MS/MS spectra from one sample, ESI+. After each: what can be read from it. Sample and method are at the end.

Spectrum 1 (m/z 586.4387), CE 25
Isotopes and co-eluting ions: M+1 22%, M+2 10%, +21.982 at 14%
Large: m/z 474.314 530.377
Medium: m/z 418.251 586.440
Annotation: Candidate ion formulas, none certain: C36H61NO3P+ (score 0.16, explains 94%). Retention 8.5 min.

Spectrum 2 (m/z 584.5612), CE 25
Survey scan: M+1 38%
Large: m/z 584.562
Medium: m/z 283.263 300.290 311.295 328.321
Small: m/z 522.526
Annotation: Ion formula probably C36H74NO4+. Retention 8.3 min.

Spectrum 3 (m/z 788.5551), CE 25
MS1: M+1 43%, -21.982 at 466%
Large: m/z 86.097 [C5H12N+] 146.982 [C2H5NaO4P+] 605.492 729.484
Medium: m/z 85.102 [C6H13+] 184.073 583.508 [C37H68NaO3+] 788.557 [C44H80NNaO7P+ (precursor)]
Small: m/z 81.054 603.535 [C37H72NaO4+]
Annotation: Ion formula probably C44H80NNaO7P+. Class: Glycerophospholipids. Confidence 0.89. Retention 8.3 min.

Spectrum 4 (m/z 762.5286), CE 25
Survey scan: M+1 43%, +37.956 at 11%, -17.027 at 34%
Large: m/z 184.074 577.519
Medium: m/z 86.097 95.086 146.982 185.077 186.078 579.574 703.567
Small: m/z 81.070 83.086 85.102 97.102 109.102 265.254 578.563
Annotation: The ion is C40H77NO10P+. Retention 8.4 min.

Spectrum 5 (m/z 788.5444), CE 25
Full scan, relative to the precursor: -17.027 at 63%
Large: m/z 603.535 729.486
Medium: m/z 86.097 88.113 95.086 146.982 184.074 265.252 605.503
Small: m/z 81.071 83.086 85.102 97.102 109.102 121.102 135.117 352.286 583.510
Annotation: The ion is C42H79NO10P+. Retention 8.5 min.

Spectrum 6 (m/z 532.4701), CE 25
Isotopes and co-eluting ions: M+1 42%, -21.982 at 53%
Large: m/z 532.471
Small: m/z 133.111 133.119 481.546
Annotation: The ion is C32H63NNaO3+. Another ion of the same compound would help confirm this. Retention 8.3 min.

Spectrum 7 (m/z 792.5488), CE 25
Large: m/z 184.074
Small: m/z 86.097 [C5H12N+]
Annotation: Ion formula probably C43H80NNaO8P+. Another ion of the same compound would help confirm this. Confidence 0.71. The spectrum may be mixed. Retention 8.4 min.

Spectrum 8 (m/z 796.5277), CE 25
Large: m/z 184.074
Medium: m/z 86.097 [C5H12N+] 162.956 [C2H5KO4P+]
Small: m/z 737.452 796.517
Annotation: Likely the lipid PC 34:2 (C42H80NO8P, [M+K]+). Another ion of the same compound would help confirm this. Confidence 0.80. The spectrum may be mixed. Retention 8.4 min.

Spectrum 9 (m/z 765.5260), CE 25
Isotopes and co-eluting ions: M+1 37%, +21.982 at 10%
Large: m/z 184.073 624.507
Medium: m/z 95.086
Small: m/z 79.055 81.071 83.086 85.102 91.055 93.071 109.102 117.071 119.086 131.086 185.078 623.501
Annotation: The ion is C43H75NO8P+. Class: Glycerophospholipids. The selected precursor is its M+1 isotope peak. Confidence 0.94. Retention 8.4 min.

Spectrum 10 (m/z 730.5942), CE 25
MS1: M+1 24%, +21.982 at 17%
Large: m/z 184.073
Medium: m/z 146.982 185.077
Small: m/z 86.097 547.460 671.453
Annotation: Lipid SM 36:2;O2 (C41H81N2O6P, [M+H]+); chains and positions are not fixed. The selected precursor is its M+1 isotope peak. Confidence 0.93. Retention 8.3 min.

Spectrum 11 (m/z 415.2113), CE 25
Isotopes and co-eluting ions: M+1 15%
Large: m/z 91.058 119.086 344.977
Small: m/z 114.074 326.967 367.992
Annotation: Ion formula probably C24H31O6+. A better scan would help confirm this. Some main peaks are unassigned, so the spectrum may be mixed. Retention 8.3 min.

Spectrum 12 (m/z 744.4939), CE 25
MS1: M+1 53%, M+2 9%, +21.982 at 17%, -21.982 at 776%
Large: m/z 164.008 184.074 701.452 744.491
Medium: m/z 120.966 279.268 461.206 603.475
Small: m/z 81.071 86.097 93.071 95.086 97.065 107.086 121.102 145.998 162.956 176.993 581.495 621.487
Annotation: The ion is C41H72NNaO7P+. Retention 8.4 min.

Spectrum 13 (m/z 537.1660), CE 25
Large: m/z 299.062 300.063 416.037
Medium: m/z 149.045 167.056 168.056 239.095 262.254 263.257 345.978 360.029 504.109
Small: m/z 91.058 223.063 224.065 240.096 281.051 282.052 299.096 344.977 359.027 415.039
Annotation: Reads as siloxane background ion. Confidence 0.95. Retention 8.5 min.

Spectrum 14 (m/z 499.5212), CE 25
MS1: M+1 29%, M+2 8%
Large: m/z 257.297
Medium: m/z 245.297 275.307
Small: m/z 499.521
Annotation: Candidate ion formulas, none certain: C31H67N2O2+ (score 0.34, explains 59%). Retention 8.3 min.

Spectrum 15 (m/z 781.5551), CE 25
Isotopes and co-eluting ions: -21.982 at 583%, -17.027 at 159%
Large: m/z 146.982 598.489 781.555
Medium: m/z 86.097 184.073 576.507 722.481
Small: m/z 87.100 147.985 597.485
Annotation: The ion is C44H79NO8P+. Class: Glycerophospholipids. The selected precursor is its M+1 isotope peak. Confidence 0.93. Retention 8.4 min.

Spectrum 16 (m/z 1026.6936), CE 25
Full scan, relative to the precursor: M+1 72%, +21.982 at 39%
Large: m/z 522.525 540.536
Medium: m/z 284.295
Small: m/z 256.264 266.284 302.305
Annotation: The ion is C52H100NO18+. Some main peaks are unassigned, so the spectrum may be mixed. Retention 8.3 min.

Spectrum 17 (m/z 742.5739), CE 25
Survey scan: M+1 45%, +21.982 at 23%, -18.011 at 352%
Large: m/z 184.074 [C5H15NO4P+]
Small: m/z 86.097 [C5H12N+]
Annotation: Likely the lipid PC O-34:3 (C42H80NO7P, [M+H]+). Confidence 0.85. Retention 8.5 min.

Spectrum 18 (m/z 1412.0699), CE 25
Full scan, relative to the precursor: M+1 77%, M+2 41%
Large: m/z 184.074 [C5H15NO4P+]
Medium: m/z 706.538
Small: m/z 86.097 [C5H12N+]
Annotation: Ion formula probably C76H153N2O16P2+. Confidence 0.51. Retention 8.2 min.

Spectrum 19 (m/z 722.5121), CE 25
Large: m/z 359.258 364.261
Medium: m/z 79.055 [C6H7+] 81.071 [C6H9+] 91.055 [C7H7+] 93.071 [C7H9+] 95.086 [C7H11+] 107.086 [C8H11+] 119.086 [C9H11+] 131.086 [C10H11+] 266.285 [C18H36N+]
Annotation: The ion is C41H73NO7P+. Class: Glycerophospholipids. Confidence 1.00. The spectrum may be mixed. Retention 8.5 min.

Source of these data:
Sample origin: Homo sapiens
Acquired on: Thermo Q Exactive Orbitrap
Method: positive ion mode
Strain: RCC4
Material: renal cancer cells
Genotype: STBD1 knockdown (shSTBD1)
Extract: methanol-chloroform lipid extraction
Medium: DMEM with 10% fetal bovine serum
Title: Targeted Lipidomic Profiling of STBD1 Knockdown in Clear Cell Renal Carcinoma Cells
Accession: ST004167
